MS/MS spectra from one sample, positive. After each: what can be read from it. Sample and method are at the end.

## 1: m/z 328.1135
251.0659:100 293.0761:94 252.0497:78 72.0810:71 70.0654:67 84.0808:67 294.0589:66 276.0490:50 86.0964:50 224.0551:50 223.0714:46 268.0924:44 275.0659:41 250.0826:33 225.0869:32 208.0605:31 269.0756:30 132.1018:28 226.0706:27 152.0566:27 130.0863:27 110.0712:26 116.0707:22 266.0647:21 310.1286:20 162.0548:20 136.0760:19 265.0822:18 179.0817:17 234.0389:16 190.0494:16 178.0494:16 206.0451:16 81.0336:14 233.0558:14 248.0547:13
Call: Likely metal adduct ion. It comes off at 0.4 min.

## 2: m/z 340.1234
110.0713:100 84.0808:79 97.0284:74[C5H5O2+] 156.0768:46 86.0965:45 130.0862:44 70.0654:31 171.0649:28[C8H11O4+] 223.1552:27 85.0285:24[C4H5O2+] 111.0441:18[C6H7O2+] 83.0492:17[C5H7O+] 157.0499:16[C7H9O4+] 112.0505:16 147.1126:16 251.1513:15 128.0705:14 132.1015:14 116.0707:14 144.0654:13 72.0810:13 178.1335:12 136.0618:12 136.0760:11 323.1251:11 322.1315:11 81.0338:11[C5H5O+] 84.0445:11 138.0553:11 114.0665:10 71.0132:10[C3H3O2+] 152.0571:9 127.0390:8[C6H7O3+] 295.1657:8 95.0605:8 321.1099:8
Call: Ion formula probably C12H22NO10+. This scan alone may not settle the call. It comes off at 0.4 min.

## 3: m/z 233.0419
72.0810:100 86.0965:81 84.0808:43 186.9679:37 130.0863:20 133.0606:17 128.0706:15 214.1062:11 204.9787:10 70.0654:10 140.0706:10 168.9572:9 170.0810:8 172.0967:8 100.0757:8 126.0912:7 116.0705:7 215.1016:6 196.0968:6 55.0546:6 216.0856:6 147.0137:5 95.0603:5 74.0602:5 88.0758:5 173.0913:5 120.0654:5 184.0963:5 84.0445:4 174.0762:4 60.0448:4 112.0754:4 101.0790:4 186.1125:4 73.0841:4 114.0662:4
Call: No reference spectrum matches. Formula: undetermined. By mass alone: 128.0706 C6H10NO2+, 116.0705 C5H10NO2+, 100.0757 C5H10NO+, 95.0603 C5H7N2+, 84.0808 C5H10N+, 74.0602 C3H8NO+, 72.0810 C4H10N+, 70.0654 C4H8N+, 55.0546 C4H7+. It comes off at 0.3 min.

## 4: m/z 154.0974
95.0603:100[C5H7N2+ (piece *CCc1c[nH]cn1)] 154.0977:36[C7H12N3O+ (precursor)] 112.0869:31[C5H10N3+ (loss of C2H2O)] 136.0869:22[C7H10N3+ (loss of H2O)] 96.0634:3 67.0157:2
Call: Likely N-Acetylhistamine, CC(=O)NCCc1c[nH]cn1 (C7H11N3O, [M+H]+). It comes off at 0.3 min.
Chance of each structure for C7H11N3O [M+H]+: 0.88 N-Acetylhistamine, CC(=O)NCCc1c[nH]cn1 | 0.12 something else

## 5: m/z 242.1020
242.1008:100[C11H16NO5+ (precursor)] 224.0907:29[C11H14NO4+ (loss of H2O)] 114.0662:24 84.0808:23[C5H10N+] 126.0543:18[C6H8NO2+] 70.0654:16[C4H8N+] 152.0706:15[C8H10NO2+ (loss of C3H6O3)] 196.0935:13 126.0654:11 72.0810:9[C4H10N+] 224.0560:8 128.0705:8[C6H10NO2+] 129.1021:8 110.0712:7 206.0803:6[C11H12NO3+ (loss of 2 H2O)] 111.0441:6[C6H7O2+] 84.0445:6[C4H6NO+] 115.0697:6 86.0965:6[C5H12N+] 130.0861:6[C6H12NO2+] 225.1211:6 138.0553:5[C7H8NO2+] 155.0813:5 95.0604:5 136.0749:5[C8H10NO+] 196.0587:5 116.0705:5 87.0440:5[C4H7O2+] 81.0337:5[C5H5O+] 96.0443:5[C5H6NO+] 164.0703:5[C9H10NO2+ (loss of C2H6O3)] 151.1225:4 182.0788:4 100.0755:4[C5H10NO+] 225.0838:4 196.1086:4
Call: Ion C11H16NO5+, likely [M+H]+ of C11H15NO5; structure open. This scan alone may not settle the call. It comes off at 0.3 min.

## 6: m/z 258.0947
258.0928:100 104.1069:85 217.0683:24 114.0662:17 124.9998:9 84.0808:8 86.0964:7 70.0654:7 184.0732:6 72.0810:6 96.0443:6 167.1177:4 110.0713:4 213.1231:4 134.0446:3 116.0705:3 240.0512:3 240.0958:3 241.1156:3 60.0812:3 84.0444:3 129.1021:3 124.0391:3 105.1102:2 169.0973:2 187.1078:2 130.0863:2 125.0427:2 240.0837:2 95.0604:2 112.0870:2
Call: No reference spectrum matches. Tentative formulas, best first: C9H17NNaO6+ 0.36; C15H16NOS+ 0.32. By mass alone: 114.0662 C4H8N3O+, 104.1069 C5H14NO+, 96.0443 C5H6NO+, 86.0964 C5H12N+, 84.0808 C5H10N+, 72.0810 C4H10N+, 70.0654 C4H8N+. It comes off at 0.3 min.

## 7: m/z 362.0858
136.0618:100[C5H6N5+] 152.0567:26[C5H6N5O+] 86.0964:13[C5H12N+] 97.0283:10[C5H5O2+] 81.0336:6[C5H5O+] 132.1018:5[C6H14NO2+] 84.0808:5[C5H10N+] 72.0810:4 130.0861:2 137.0661:2 147.0765:2 70.0654:2 129.1020:2
Call: Ion C11H17N5O7P+, likely [M+H]+ of C11H16N5O7P; structure open. It comes off at 0.4 min.
Chance of each structure for C11H16N5O7P [M+H]+: 0.21 COP(=O)(O)OCC1OC(n2cnc3c(N)ncnc32)C(O)C1O | 0.04 2'-O-methyladenosine 5'-monophosphate, COC1C(O)C(COP(=O)(O)O)OC1n1cnc2c(N)ncnc21 | 0.75 something else

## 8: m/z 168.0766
95.0603:100[C5H7N2+ (loss of C2H3NO2)] 168.0769:51[C7H10N3O2+ (precursor)] 84.9597:22 124.0868:12[C6H10N3+ (loss of CO2)] 96.0443:12[C5H6NO+ (loss of C2H4N2O)] 128.0191:10 150.0549:9 152.0705:5 146.0297:5 126.0218:5 102.9701:4 73.0286:4 112.0868:3 96.0634:3 74.0238:2 107.0602:2 150.1023:2
Call: Likely Spinacine, O=C(O)C1Cc2[nH]cnc2CN1 (C7H9N3O2, [M+H]+). It comes off at 0.3 min.
Chance of each structure for C7H9N3O2 [M+H]+: 0.83 Spinacine, O=C(O)C1Cc2[nH]cnc2CN1 | 0.17 something else

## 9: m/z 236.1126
138.0549:100[C7H8NO2+ (loss of C2H10O4)] 126.0549:64[C6H8NO2+] 144.0655:39[C6H10NO3+ (loss of C3H8O3)] 168.0655:22[C8H10NO3+ (loss of CH8O3)] 186.0760:22[C8H12NO4+ (loss of CH6O2)] 84.0444:21[C4H6NO+] 204.0867:17[C8H14NO5+ (loss of CH4O)] 98.0600:10[C5H8NO+] 96.0443:8[C5H6NO+] 60.0448:8[C2H6NO+] 84.0808:7[C5H10N+] 139.0586:4 97.0283:4 127.0389:3 109.0284:3 72.0810:3 70.0653:3 236.1166:3 127.0584:2 81.0336:2 86.0965:2 218.1037:2 108.0444:2
Call: [M+H]+ of C9H17NO6; probably Methyl 2-acetamido-2-deoxy-glucopyranoside, COC1OC(CO)C(O)C(O)C1NC(C)=O or a near isomer. It comes off at 0.3 min.

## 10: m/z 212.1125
70.0654:100 126.0549:81 87.0441:77[C4H7O2+] 85.0285:72[C4H5O2+] 91.0389:53[C3H7O3+] 108.0443:49 194.0785:46 145.0495:45[C6H9O4+ (loss of CH9NO2)] 81.0336:39[C5H5O+] 84.0808:39 127.0390:32[C6H7O3+ (loss of CH11NO3)] 97.0284:31[C5H5O2+] 195.1125:31 116.0705:24 163.0601:22[C6H11O5+ (loss of CH7NO)] 168.0654:21 61.0288:20[C2H5O2+] 195.0756:19 110.0712:16 95.0603:16 152.0374:15 96.0443:15 73.0287:14[C3H5O2+] 140.0343:14 152.0698:14 166.0852:14 167.1179:11 194.0913:10 69.0337:9[C4H5O+] 183.0767:9 130.0862:9 110.0601:9 114.0661:9 122.0593:8 112.0869:8 150.0654:8
Call: The ion is C7H18NO6+. This scan alone may not settle the call. It comes off at 0.3 min.

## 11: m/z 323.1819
60.0560:100 127.0865:41[C6H11N2O+] 264.1339:23[C13H18N3O3+ (loss of CH5N3)] 84.0808:10[C5H10N+] 58.0655:8[C3H8N+] 238.1547:6[C12H20N3O2+ (loss of C2H3N3O)] 305.1124:4 219.0765:4[C11H11N2O3+] 72.0810:4 86.0964:4 130.0861:3 176.0703:3 101.1072:3 70.0654:3 150.0548:2
Call: Ion formula probably C14H23N6O3+. It comes off at 0.4 min.

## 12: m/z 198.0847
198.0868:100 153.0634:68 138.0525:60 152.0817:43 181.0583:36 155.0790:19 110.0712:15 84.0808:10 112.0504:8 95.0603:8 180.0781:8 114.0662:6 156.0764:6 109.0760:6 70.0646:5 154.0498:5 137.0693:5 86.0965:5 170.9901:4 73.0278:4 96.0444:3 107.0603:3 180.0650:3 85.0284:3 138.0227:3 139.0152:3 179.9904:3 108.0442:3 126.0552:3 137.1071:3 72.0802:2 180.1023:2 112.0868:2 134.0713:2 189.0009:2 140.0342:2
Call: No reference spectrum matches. Formula: undetermined. Precursor loses NH3 to 181.0583, HNCO to 155.0790, CH3NO to 153.0634. By mass alone: 156.0764 C6H10N3O2+, 114.0662 C4H8N3O+, 73.0278 C3H5O2+, 70.0646 C4H8N+. It comes off at 0.3 min.

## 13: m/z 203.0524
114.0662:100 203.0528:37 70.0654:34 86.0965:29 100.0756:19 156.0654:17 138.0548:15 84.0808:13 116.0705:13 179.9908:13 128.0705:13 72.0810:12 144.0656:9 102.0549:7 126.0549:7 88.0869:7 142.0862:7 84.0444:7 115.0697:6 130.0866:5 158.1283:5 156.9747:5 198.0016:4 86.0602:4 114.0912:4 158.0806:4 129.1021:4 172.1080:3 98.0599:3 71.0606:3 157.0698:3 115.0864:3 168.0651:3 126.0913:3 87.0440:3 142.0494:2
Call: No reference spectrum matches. Formula: undetermined. By mass alone: 138.0548 C7H8NO2+, 126.0549 C6H8NO2+, 84.0444 C4H6NO+. It comes off at 0.3 min.

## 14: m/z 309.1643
84.0808:100[C5H10N+] 130.0862:57[C6H12NO2+] 128.0706:44[C6H10NO2+] 273.0538:43 309.1662:34[C12H25N2O7+ (precursor)] 225.1234:33[C11H17N2O3+ (loss of CH8O4)] 188.0739:33 274.0916:30 170.0633:24 121.0284:23[C7H5O2+] 255.0434:21 273.1442:20[C12H21N2O5+ (loss of 2 H2O)] 81.0336:19[C5H5O+] 290.1216:19 167.0340:18[C8H7O4+] 237.0864:18 245.0945:17 292.1021:17 144.0656:16[C6H10NO3+] 130.0498:16[C5H8NO3+] 156.0110:16 70.0653:15[C4H8N+] 126.0550:15[C6H8NO2+] 197.0446:15 122.0713:15 116.0706:14[C5H10NO2+] 85.0284:14[C4H5O2+] 158.0270:13 160.0606:13[C6H10NO4+] 84.0443:12[C4H6NO+] 292.1381:12[C12H22NO7+ (loss of NH3)] 97.0283:12[C5H5O2+] 291.1540:11[C12H23N2O6+ (loss of H2O)] 140.0159:10 112.0506:10 98.0599:10[C5H8NO+]
Call: [M+H]+ of C12H24N2O7; best candidate, uncertain: fructosyl-lysine, NC(CCCCNCC(=O)C(O)C(O)C(O)CO)C(=O)O. It comes off at 0.3 min.
Chance of each structure for C12H24N2O7 [M+H]+: 0.56 fructosyl-lysine, NC(CCCCNCC(=O)C(O)C(O)C(O)CO)C(=O)O | 0.44 something else

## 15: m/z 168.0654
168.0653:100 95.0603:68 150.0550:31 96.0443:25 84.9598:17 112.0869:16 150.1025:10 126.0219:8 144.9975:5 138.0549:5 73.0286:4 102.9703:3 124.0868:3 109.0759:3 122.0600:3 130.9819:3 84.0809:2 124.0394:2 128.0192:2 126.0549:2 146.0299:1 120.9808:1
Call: The ion is C8H10NO3+. Possibly formed in the source. It comes off at 0.3 min.

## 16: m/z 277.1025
84.0808:100[C5H10N+] 277.1025:82[C10H17N2O7+ (precursor)] 130.0862:34[C6H12NO2+] 231.1338:27 161.0920:27[C6H13N2O3+] 259.0925:26[C10H15N2O6+ (loss of H2O)] 84.0444:21[C4H6NO+] 258.1342:20 139.0500:20[C6H7N2O2+] 172.0602:17[C7H10NO4+] 157.0608:17[C6H9N2O3+] 97.0396:15[C4H5N2O+] 130.0499:14[C5H8NO3+] 258.1078:14 70.0654:14[C4H8N+] 81.0336:13[C5H5O+] 259.1309:13 114.0662:13 213.1232:12 211.0714:11[C9H11N2O4+ (loss of CH6O3)] 148.0605:11[C5H10NO4+] 172.0968:10[C8H14NO3+] 116.0705:10[C5H10NO2+] 214.0711:10[C9H12NO5+ (loss of CH5NO2)] 170.0808:10[C8H12NO3+] 144.0654:9[C6H10NO3+] 102.0549:8[C4H8NO2+] 96.0443:8[C5H6NO+] 214.1068:8 235.1282:8 128.0704:8[C6H10NO2+] 241.0823:8[C10H13N2O5+ (loss of 2 H2O)] 126.0549:7[C6H8NO2+] 98.0599:7[C5H8NO+] 199.0715:7[C8H11N2O4+ (loss of C2H6O3)] 223.1439:7
Call: Tentatively .gamma.-Glutamyl-L-glutamic Acid, NC(CCC(=O)NC(CCC(=O)O)C(=O)O)C(=O)O or a related isomer (C10H16N2O7, [M+H]+). This scan alone may not settle the call. It comes off at 0.3 min.
Chance of each structure for C10H16N2O7 [M+H]+: 0.29 .gamma.-Glutamyl-L-glutamic Acid, NC(CCC(=O)NC(CCC(=O)O)C(=O)O)C(=O)O | 0.04 Glu-glu, NC(CCC(=O)O)C(=O)NC(CCC(=O)O)C(=O)O | 0.67 something else

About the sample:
Sample origin: Mus musculus
Instrument: Q Exactive
Preparation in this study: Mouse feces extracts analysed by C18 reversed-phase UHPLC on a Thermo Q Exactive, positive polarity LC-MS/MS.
Medium: normal chow diet
Genotype: wild type
Material: feces
Project: SEED - Fpr1
Tags: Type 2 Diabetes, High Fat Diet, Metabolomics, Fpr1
